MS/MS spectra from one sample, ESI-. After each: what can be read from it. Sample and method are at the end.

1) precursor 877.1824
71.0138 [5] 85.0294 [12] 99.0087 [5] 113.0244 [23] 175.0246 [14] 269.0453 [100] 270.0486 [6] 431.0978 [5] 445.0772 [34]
Small ions: 113.0244 C5H5O3-, 85.0294 C4H5O2-. CE 27.5.

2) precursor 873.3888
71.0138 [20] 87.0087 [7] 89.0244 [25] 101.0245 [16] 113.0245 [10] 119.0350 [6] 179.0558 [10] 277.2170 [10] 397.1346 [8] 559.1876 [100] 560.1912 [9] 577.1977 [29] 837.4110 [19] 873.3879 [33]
Small ions: 113.0245 C5H5O3-, 101.0245 C4H5O3-, 89.0244 C3H5O3-, 87.0087 C3H3O3-, 71.0138 C3H3O2-. CE 27.5.

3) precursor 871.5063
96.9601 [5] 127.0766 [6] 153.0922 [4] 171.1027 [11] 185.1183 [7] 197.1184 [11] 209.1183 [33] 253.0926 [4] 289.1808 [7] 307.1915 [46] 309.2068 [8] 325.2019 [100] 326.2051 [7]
Small ions: 171.1027 C9H15O3-, 127.0766 C7H11O2-. CE 27.5.

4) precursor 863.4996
71.0138 [16][C3H3O2-] 73.0294 [3][C3H5O2-] 85.0294 [3][C4H5O2-] 89.0245 [15][C3H5O3-] 101.0244 [13][C4H5O3-] 113.0243 [6][C5H5O3-] 125.0243 [3][C6H5O3-] 165.1284 [6][C11H17O-] 183.1389 [43][C11H19O2-] 227.1278 [3] 255.2327 [54] 256.2362 [4] 397.1342 [6] 863.5001 [100][precursor]
Likely formula C43H76O17 ([M-H]-, ion C43H75O17-). CE 27.5.

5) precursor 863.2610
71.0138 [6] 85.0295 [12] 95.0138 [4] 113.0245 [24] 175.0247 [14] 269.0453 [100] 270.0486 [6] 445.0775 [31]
Small ions: 113.0245 C5H5O3-, 85.0295 C4H5O2-, 71.0138 C3H3O2-. CE 27.5.

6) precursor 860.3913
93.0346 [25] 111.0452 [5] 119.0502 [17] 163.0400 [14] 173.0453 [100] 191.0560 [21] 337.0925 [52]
Small ions: 119.0502 C8H7O-, 93.0346 C6H5O-. CE 27.5.

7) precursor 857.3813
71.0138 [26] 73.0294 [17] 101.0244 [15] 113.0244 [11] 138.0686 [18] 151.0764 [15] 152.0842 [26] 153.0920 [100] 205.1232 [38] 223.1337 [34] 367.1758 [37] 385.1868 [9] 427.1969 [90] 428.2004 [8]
Small ions: 113.0244 C5H5O3-, 101.0244 C4H5O3-, 73.0294 C3H5O2-, 71.0138 C3H3O2-. CE 27.5.

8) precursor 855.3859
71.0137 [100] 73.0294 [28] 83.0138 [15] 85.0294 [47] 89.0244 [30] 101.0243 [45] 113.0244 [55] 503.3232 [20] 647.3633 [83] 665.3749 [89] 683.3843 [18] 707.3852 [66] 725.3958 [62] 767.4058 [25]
Small ions: 113.0244 C5H5O3-, 101.0243 C4H5O3-, 89.0244 C3H5O3-, 85.0294 C4H5O2-, 83.0138 C4H3O2-, 73.0294 C3H5O2-, 71.0137 C3H3O2-. CE 27.5.

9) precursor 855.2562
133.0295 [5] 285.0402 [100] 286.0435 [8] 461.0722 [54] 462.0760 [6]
Best ion formula, uncertain: C38H47O22-. CE 27.5.

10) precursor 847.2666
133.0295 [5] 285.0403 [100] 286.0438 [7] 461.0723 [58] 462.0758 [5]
Best ion formula, uncertain: C40H47O20-. CE 27.5.

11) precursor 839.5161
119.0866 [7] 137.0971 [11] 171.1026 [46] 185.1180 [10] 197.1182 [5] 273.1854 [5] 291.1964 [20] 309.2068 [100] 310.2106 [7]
Small ions: 137.0971 C9H13O-, 119.0866 C9H11-. CE 27.5.

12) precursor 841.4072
59.0138 [100][C2H3O2-] 71.0138 [44][C3H3O2-] 85.0295 [25][C4H5O2-] 101.0245 [16][C4H5O3-] 113.0245 [26][C5H5O3-] 125.0244 [12][C6H5O3-] 489.3415 [11] 633.3851 [47] 651.3954 [68] 652.4017 [12] 669.4053 [16] 693.4069 [36][C34H61O14-] 711.4168 [39] 753.4298 [11][C36H65O16-]
Best ion formula, uncertain: C38H65O20-. CE 27.5.

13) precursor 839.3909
59.0138 [100][C2H3O2-] 71.0138 [52][C3H3O2-] 73.0294 [13][C3H5O2-] 85.0295 [27][C4H5O2-] 89.0244 [17][C3H5O3-] 101.0244 [26][C4H5O3-] 113.0245 [31][C5H5O3-] 125.0244 [11][C6H5O3-] 631.3690 [43] 649.3798 [67] 667.3914 [14][C32H59O14-] 691.3903 [34] 709.4009 [46] 751.4113 [11]
Best ion formula, uncertain: C38H63O20-. CE 27.5.

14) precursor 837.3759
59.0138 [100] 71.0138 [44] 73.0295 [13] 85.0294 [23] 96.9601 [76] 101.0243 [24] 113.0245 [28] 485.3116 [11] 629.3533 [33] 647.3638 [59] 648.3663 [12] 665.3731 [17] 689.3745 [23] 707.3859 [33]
Small ions: 113.0245 C5H5O3-, 101.0243 C4H5O3-, 85.0294 C4H5O2-, 73.0295 C3H5O2-, 71.0138 C3H3O2-, 59.0138 C2H3O2-. CE 27.5.

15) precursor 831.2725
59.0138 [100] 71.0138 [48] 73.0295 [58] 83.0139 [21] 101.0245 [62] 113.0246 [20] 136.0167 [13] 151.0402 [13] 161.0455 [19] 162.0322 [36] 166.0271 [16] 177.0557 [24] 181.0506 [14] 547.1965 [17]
Small ions: 151.0402 C8H7O3-, 113.0246 C5H5O3-, 101.0245 C4H5O3-, 83.0139 C4H3O2-, 73.0295 C3H5O2-, 71.0138 C3H3O2-, 59.0138 C2H3O2-. CE 27.5.

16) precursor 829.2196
85.0294 [11][C4H5O2-] 93.0345 [4][C6H5O-] 191.0560 [100][C7H11O6-] 305.0089 [9] 333.0038 [6] 431.0767 [7] 463.1033 [25] 829.2178 [4][precursor]
Best ion formula, uncertain: C39H41O20-. CE 27.5.

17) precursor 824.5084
83.0139 [9][C4H3O2-] 125.0973 [17][C8H13O-] 163.1129 [15][C11H15O-] 185.1183 [12][C10H17O3-] 191.1442 [14][C13H19O-] 209.1183 [80][C12H17O3-] 225.1131 [8][C12H17O4-] 245.1909 [30][C17H25O-] 277.2172 [87][C18H29O2-] 278.2202 [8] 289.1810 [93][C18H25O3-] 307.1914 [100] 308.1954 [8] 502.2940 [43][C25H45NO7P-]
Likely formula C44H76NO11P ([M-H]-, ion C44H75NO11P-). Likely class: Glycerophospholipids. CE 27.5.
Candidates for C44H76NO11P [M-H]-, with the chance of each: 10% CCC=CCC=CCC=CCCCCCCCC(=O)OCC(COP(=O)([O-])OCC[N+](C)(C)C)OC(=O)CC=CCC1C(O)CC(O)C1C=CC(O)CCCCC; 4% CCC=CCC=CCC=CCCCCCCCC(=O)OC(COC(=O)CC=CCC1C(O)CC(O)C1C=CC(O)CCCCC)COP(=O)([O-])OCC[N+](C)(C)C; 86% not listed

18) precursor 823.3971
59.0138 [100][C2H3O2-] 71.0138 [42][C3H3O2-] 73.0295 [13][C3H5O2-] 85.0296 [23][C4H5O2-] 101.0245 [19][C4H5O3-] 113.0246 [21][C5H5O3-] 116.9287 [38] 116.9725 [10] 471.3327 [13] 615.3754 [29][C32H55O11-] 633.3856 [54][C32H57O12-] 651.3968 [15][C32H59O13-] 675.3959 [22] 693.4062 [35]
Best ion formula, uncertain: C38H63O19-. CE 27.5.

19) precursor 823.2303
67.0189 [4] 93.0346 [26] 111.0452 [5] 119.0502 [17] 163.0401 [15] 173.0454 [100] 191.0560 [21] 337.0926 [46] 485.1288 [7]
Small ions: 119.0502 C8H7O-, 93.0346 C6H5O-. CE 27.5.

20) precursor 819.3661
59.0138 [100][C2H3O2-] 71.0138 [49][C3H3O2-] 73.0295 [11][C3H5O2-] 85.0295 [20][C4H5O2-] 89.0244 [23][C3H5O3-] 96.9601 [13] 101.0245 [25][C4H5O3-] 113.0245 [33][C5H5O3-] 611.3441 [17][C32H51O11-] 629.3540 [53] 630.3584 [10] 647.3655 [19][C32H55O13-] 671.3640 [17] 689.3753 [29]
Best ion formula, uncertain: C38H59O19-. CE 27.5.

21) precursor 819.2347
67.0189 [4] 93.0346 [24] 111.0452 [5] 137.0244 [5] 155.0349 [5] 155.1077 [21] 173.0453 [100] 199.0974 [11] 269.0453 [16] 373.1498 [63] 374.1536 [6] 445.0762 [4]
Small ions: 155.1077 C9H15O2-, 93.0346 C6H5O-. CE 27.5.

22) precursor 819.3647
59.0138 [100][C2H3O2-] 71.0138 [41][C3H3O2-] 73.0295 [11][C3H5O2-] 85.0295 [23][C4H5O2-] 89.0244 [15][C3H5O3-] 96.9601 [11] 101.0244 [22][C4H5O3-] 113.0244 [26][C5H5O3-] 611.3431 [27] 629.3536 [66] 630.3569 [10] 647.3651 [21][C32H55O13-] 671.3649 [18][C34H55O13-] 689.3749 [31]
Best ion formula, uncertain: C38H59O19-. CE 27.5.

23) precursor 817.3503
59.0138 [100][C2H3O2-] 71.0138 [48][C3H3O2-] 73.0295 [24][C3H5O2-] 83.0139 [8][C4H3O2-] 85.0295 [16][C4H5O2-] 89.0245 [26][C3H5O3-] 101.0244 [31][C4H5O3-] 113.0245 [41][C5H5O3-] 119.0351 [11][C4H7O4-] 161.0456 [16][C6H9O5-] 179.0561 [9][C6H11O6-] 627.3384 [23] 645.3501 [9][C32H53O13-] 687.3593 [10]
Best ion formula, uncertain: C38H57O19-. CE 27.5.

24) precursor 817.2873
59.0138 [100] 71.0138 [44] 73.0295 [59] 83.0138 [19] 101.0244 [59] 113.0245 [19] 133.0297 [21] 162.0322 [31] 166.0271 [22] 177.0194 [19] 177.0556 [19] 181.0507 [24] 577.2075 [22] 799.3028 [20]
Small ions: 113.0245 C5H5O3-, 101.0244 C4H5O3-, 83.0138 C4H3O2-, 73.0295 C3H5O2-, 71.0138 C3H3O2-, 59.0138 C2H3O2-. CE 27.5.

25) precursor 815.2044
59.0138 [8][C2H3O2-] 71.0139 [6][C3H3O2-] 85.0295 [18][C4H5O2-] 96.9602 [16] 113.0245 [17][C5H5O3-] 175.0248 [7][C6H7O6-] 191.0561 [100][C7H11O6-] 269.0454 [63][C15H9O5-] 305.0092 [7] 377.1029 [17] 431.0775 [8][C24H15O8-] 445.0774 [14] 449.0876 [29] 815.2032 [6][precursor]
Likely formula C38H40O20 ([M-H]-, ion C38H39O20-). CE 27.5.

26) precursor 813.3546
117.0347 [15][C8H5O-] 119.0503 [26][C8H7O-] 145.0295 [100][C9H5O2-] 146.0328 [4] 163.0400 [18][C9H7O3-] 287.2228 [7][C16H31O4-] 433.2589 [8] 769.3647 [55] 770.3683 [12]
Likely formula C39H58O18 ([M-H]-, ion C39H57O18-). CE 27.5.

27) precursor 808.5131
78.9591 [4][O3P-] 165.1285 [22][C11H17O-] 247.2068 [11][C17H27O-] 273.1856 [5] 277.2172 [60][C18H29O2-] 278.2202 [5] 291.1966 [100][C18H27O3-] 292.2004 [9] 502.2941 [37][C25H45NO7P-] 503.2968 [4]
Best ion formula, uncertain: C44H75NO10P-. CE 27.5.

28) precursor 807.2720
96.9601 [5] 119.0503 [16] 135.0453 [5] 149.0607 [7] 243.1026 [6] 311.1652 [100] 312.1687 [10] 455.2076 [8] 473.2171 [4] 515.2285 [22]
Best ion formula, uncertain: C38H47O19-. CE 27.5.

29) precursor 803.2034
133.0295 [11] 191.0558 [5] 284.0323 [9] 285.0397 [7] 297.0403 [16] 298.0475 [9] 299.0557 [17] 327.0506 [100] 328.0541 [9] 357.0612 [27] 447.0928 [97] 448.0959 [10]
Best ion formula, uncertain: C37H39O20-. CE 27.5.

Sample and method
Study organism: Broussonetia papyrifera
Acquired on: Q Exactive
Dataset: Reference metabolome of Broussonetia papyrifera, several tissues, redundant spectra removed
